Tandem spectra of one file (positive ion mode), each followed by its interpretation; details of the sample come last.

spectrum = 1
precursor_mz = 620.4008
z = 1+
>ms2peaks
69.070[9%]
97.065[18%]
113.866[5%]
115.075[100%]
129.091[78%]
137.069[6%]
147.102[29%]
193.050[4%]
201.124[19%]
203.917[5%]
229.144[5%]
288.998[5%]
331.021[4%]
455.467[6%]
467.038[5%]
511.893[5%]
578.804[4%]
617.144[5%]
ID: By mass alone: 147.102 C7H15O3+, 129.091 C7H13O2+, 115.075 C6H11O2+, 97.065 C6H9O+, 69.070 C5H9+. Formula: undetermined. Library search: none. Observed at 12.7 min.

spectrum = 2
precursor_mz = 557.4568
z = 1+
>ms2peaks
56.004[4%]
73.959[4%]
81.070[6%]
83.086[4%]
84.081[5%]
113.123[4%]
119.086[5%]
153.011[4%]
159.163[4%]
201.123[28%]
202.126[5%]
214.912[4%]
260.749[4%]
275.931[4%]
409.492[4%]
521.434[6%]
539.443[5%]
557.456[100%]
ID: Neutral losses: 2 H2O to 521.434. By mass alone: 119.086 C9H11+, 84.081 C5H10N+, 83.086 C6H11+, 81.070 C6H9+. Formula: undetermined. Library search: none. Observed at 12.7 min.

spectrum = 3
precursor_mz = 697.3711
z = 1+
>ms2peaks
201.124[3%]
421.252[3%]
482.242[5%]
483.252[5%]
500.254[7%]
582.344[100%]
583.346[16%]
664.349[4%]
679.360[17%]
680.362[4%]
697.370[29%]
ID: Neutral losses: H2O to 679.360. Formula: undetermined. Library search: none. Observed at 12.7 min.

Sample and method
Organism: Micromonospora chokoriensis
Mass spectrometer: Q Exactive
Study design: Micromonospora chokoriensis strains were grown on A1 agar and extracted to look for desferrioxamine and ferrioxamine siderophores.
Extract: Bligh and Dyer extraction, lower layer, methanol reconstituted
Medium: A1 agar
Method: Q Exactive
Dataset: Micromonospora DesFerrioxamines
Tags: Micromonospora, Desferrioxamine, Ferrioxamine
